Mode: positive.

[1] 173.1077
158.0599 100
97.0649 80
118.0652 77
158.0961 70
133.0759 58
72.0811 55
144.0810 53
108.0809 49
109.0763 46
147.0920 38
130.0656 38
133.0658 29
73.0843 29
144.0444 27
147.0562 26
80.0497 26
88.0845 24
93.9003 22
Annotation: Tentative composition C11H13N2+. A better scan would help confirm this. Eluted at 1.9 min.

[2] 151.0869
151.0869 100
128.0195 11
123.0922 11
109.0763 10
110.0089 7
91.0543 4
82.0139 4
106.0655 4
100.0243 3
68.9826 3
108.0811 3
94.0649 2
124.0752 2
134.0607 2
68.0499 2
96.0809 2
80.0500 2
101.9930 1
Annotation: Composition C8H11N2O+; not identified further. Eluted at 1.9 min.
Fragment ions: 151.0869 precursor | 134.0607 C8H8NO+ | 124.0752 C7H10NO+ | 123.0922 C7H11N2+ | 109.0763 C6H9N2+ | 108.0811 C7H10N+ | 106.0655 C7H8N+ | 96.0809 C6H10N+ | 94.0649 C6H8N+ | 91.0543 C7H7+ | 80.0500 C5H6N+ | 68.0499 C4H6N+

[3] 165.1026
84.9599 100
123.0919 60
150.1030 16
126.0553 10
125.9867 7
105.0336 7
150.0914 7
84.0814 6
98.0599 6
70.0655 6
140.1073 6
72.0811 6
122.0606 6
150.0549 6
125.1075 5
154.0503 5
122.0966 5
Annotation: Composition C9H13N2O+; not identified further. A better scan would help confirm this. Some main peaks are unassigned, so the spectrum may be mixed. Eluted at 1.8 min.

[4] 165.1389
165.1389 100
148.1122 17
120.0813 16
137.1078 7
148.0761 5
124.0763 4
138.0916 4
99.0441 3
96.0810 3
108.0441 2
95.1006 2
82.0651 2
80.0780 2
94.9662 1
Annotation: Tentative composition C10H17N2+. Eluted at 1.9 min.
Fragment ions: 165.1389 precursor | 148.1122 C10H14N+ | 137.1078 C8H13N2+ | 120.0813 C8H10N+ | 96.0810 C6H10N+ | 82.0651 C5H8N+

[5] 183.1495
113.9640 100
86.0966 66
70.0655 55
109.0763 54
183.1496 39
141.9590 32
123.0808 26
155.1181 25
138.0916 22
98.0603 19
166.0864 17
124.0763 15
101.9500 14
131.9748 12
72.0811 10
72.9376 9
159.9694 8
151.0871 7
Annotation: Tentative composition C10H19N2O+. Eluted at 1.8 min.
Fragment ions: 183.1496 precursor | 155.1181 C8H15N2O+ | 138.0916 C8H12NO+ | 124.0763 C7H10NO+ | 123.0808 C8H11O+ | 109.0763 C6H9N2+ | 98.0603 C5H8NO+ | 86.0966 C5H12N+ | 72.0811 C4H10N+ | 70.0655 C4H8N+

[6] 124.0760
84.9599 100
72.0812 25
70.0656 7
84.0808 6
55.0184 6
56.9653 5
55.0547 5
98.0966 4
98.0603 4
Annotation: Tentative composition C7H10NO+. A better scan would help confirm this. Some main peaks are unassigned, so the spectrum may be mixed. Eluted at 1.9 min.

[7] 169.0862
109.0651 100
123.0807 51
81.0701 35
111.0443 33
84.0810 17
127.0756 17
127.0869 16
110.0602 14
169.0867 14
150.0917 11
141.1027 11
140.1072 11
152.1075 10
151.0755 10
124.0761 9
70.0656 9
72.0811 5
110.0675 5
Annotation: Neutral losses: C2H2O to 127.0756, CH2O2 to 123.0807, C2H4O2 to 109.0651. By mass alone: 127.0869 C6H11N2O+, 127.0756 C7H11O2+, 124.0761 C7H10NO+, 123.0807 C8H11O+, 111.0443 C6H7O2+, 110.0602 C6H8NO+, 109.0651 C7H9O+, 81.0701 C6H9+. Formula: undetermined. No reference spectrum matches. Eluted at 1.8 min.

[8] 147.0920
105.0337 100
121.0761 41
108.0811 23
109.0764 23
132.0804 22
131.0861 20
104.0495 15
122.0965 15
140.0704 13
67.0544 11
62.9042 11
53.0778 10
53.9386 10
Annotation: Composition C9H11N2+; not identified further. A better scan would help confirm this. Some main peaks are unassigned, so the spectrum may be mixed. Eluted at 1.9 min.

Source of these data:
Sample origin: Homo sapiens
Acquired on: Q Exactive
Study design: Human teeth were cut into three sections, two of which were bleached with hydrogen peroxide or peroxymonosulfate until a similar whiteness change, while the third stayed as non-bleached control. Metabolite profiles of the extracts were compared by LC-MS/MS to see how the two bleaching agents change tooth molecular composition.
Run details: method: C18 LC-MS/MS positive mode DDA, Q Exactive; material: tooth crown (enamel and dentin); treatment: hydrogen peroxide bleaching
Project: phase 3 300 human teeth samples
Keywords: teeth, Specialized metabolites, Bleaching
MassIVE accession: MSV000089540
